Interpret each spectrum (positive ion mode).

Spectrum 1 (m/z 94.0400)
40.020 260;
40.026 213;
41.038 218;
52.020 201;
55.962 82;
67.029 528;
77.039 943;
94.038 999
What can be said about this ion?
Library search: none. Formula: undetermined. Neutral losses: HCN to 67.029. By mass alone: 77.039 C6H5+, 67.029 C3H3N2+, 41.038 C3H5+.

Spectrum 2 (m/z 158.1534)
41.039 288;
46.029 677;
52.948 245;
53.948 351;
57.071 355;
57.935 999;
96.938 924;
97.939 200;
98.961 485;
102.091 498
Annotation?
Tentative composition C9H20NO+. The call may need more than this one scan. Much of the strong signal is not assigned to this ion.

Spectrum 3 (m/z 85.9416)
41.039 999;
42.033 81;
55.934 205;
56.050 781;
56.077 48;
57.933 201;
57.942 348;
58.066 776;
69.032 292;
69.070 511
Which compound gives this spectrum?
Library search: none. Formula: undetermined.

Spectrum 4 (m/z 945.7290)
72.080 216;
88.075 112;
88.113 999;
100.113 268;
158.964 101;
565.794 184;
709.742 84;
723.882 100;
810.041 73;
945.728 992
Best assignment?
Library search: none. Formula: undetermined. By mass alone: 100.113 C6H14N+, 88.113 C5H14N+, 88.075 C4H10NO+, 72.080 C4H10N+.

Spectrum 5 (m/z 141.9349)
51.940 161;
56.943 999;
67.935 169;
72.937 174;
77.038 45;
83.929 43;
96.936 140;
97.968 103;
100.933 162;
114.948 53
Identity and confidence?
Reads as inorganic or metal-containing ion.

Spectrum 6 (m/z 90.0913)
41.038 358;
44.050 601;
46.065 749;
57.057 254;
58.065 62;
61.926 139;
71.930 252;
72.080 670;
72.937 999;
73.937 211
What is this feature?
The ion is C4H12NO+. Likely class: Organonitrogen compounds.
Assigned peaks: 72.080: C4H10N+ (loss of H2O); 58.065: C3H8N+ (loss of CH4O); 46.065: C2H8N+ (loss of C2H4O); 44.050: C2H6N+ (loss of C2H6O); 41.038: C3H5+ (loss of CH7NO)

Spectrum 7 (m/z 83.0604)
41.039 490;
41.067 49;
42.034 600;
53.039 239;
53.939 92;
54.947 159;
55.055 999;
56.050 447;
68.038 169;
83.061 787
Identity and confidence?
The ion is C4H7N2+.

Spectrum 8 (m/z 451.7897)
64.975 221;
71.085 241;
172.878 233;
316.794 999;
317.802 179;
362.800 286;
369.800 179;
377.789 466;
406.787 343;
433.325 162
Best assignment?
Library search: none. Formula: undetermined. Neutral losses: C2H2O3 to 377.789. By mass alone: 71.085 C5H11+.

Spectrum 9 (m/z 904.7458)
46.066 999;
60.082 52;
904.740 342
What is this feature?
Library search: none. Formula: undetermined. By mass alone: 60.082 C3H10N+, 46.066 C2H8N+.

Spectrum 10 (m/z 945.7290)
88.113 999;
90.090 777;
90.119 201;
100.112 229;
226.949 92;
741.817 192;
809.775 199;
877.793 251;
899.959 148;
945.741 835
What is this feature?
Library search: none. Formula: undetermined. By mass alone: 100.112 C6H14N+, 90.090 C4H12NO+, 88.113 C5H14N+.

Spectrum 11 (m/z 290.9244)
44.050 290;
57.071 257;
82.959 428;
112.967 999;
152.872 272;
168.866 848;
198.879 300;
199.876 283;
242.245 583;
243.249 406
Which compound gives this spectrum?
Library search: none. Formula: undetermined. By mass alone: 57.071 C4H9+, 44.050 C2H6N+.

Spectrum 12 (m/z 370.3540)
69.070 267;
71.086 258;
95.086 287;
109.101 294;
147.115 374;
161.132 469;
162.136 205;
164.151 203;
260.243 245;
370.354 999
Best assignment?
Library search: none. Formula: undetermined. By mass alone: 161.132 C12H17+, 109.101 C8H13+, 95.086 C7H11+, 71.086 C5H11+, 69.070 C5H9+.

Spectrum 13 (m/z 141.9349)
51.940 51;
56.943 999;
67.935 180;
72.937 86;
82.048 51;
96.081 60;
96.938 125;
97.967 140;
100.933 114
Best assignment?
Reads as inorganic or metal-containing ion.

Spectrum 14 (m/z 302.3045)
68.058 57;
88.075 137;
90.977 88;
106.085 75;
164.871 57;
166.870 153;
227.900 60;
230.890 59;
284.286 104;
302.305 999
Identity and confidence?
Tentative composition C18H40NO2+.

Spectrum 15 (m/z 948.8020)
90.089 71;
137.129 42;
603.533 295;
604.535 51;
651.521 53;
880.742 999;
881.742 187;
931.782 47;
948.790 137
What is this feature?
Tentative composition C61H106NO6+.
Assigned peaks: 948.790: precursor; 881.742: C60H97O4+ (loss of CH9NO2); 880.742: C56H98NO6+ (loss of C5H8); 603.533: C39H71O4+

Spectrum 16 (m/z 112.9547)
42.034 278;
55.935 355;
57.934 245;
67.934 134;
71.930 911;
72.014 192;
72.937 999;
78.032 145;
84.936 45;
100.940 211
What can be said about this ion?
Reads as inorganic or metal-containing ion.

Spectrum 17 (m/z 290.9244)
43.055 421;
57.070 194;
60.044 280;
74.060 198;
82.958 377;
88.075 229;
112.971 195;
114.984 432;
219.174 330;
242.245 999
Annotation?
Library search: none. Formula: undetermined. By mass alone: 88.075 C4H10NO+, 74.060 C3H8NO+, 60.044 C2H6NO+, 57.070 C4H9+, 43.055 C3H7+.

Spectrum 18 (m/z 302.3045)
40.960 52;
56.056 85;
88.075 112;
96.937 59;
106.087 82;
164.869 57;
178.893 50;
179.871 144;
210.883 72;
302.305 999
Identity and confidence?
Tentative composition C18H40NO2+.

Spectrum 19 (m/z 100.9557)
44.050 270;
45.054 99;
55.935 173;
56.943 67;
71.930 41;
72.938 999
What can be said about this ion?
Reads as inorganic or metal-containing ion.

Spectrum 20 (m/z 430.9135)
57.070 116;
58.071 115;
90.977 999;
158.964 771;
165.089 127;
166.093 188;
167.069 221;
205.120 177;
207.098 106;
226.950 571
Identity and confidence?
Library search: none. Formula: undetermined. By mass alone: 57.070 C4H9+.

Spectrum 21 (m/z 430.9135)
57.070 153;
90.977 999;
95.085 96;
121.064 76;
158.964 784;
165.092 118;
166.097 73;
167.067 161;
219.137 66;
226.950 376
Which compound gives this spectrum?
Reads as salt cluster ion (C6H6O12Na7+).

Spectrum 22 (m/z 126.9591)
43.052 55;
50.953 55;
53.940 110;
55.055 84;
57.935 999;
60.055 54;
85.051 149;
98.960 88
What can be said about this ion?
Reads as inorganic or metal-containing ion.

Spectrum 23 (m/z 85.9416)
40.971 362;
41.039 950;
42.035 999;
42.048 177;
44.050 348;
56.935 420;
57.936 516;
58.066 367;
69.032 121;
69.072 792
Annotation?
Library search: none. Formula: undetermined.

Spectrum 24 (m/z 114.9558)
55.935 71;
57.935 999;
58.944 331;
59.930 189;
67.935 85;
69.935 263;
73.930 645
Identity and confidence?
Reads as inorganic or metal-containing ion.

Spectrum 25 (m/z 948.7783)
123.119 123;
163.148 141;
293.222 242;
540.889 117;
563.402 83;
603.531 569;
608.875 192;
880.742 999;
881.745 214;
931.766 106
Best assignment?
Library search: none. Formula: undetermined. By mass alone: 163.148 C12H19+.

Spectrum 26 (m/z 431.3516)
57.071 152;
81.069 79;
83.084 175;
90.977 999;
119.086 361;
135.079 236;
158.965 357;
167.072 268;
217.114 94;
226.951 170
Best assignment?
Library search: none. Formula: undetermined. By mass alone: 119.086 C9H11+, 57.071 C4H9+.

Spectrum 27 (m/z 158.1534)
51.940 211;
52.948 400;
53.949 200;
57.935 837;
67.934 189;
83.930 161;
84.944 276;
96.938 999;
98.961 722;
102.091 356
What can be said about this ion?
Tentative composition C9H20NO+. The call may need more than this one scan. Much of the strong signal is not assigned to this ion.

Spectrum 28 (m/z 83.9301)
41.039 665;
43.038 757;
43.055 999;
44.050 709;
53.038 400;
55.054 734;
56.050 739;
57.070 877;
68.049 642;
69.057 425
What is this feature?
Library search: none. Formula: undetermined.

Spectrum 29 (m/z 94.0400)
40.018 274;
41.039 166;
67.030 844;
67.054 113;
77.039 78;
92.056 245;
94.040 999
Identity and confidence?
C4H4N3+; most likely C4H3N3 as [M+H]+. No structure assigned. A better scan would help confirm this.
Assigned peaks: 94.040: precursor; 67.030: C3H3N2+ (loss of HCN); 40.018: C2H2N+ (loss of C2H2N2)
Ranked candidates for C4H3N3 [M+H]+: 0.05 1H-imidazole-5-carbonitrile, N#Cc1cnc[nH]1; 0.04 2-(cyanomethylideneamino)acetonitrile, N#CC=NCC#N; 0.03 2-(aminomethylidene)propanedinitrile, N#CC(C#N)=CN; 0.88 none of these

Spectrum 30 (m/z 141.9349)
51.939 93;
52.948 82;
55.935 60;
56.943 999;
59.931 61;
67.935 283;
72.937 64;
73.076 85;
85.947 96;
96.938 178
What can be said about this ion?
Reads as inorganic or metal-containing ion.

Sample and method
Organism or sample type: Homo sapiens
MS platform: 6545 Q-TOF LC/MS
Study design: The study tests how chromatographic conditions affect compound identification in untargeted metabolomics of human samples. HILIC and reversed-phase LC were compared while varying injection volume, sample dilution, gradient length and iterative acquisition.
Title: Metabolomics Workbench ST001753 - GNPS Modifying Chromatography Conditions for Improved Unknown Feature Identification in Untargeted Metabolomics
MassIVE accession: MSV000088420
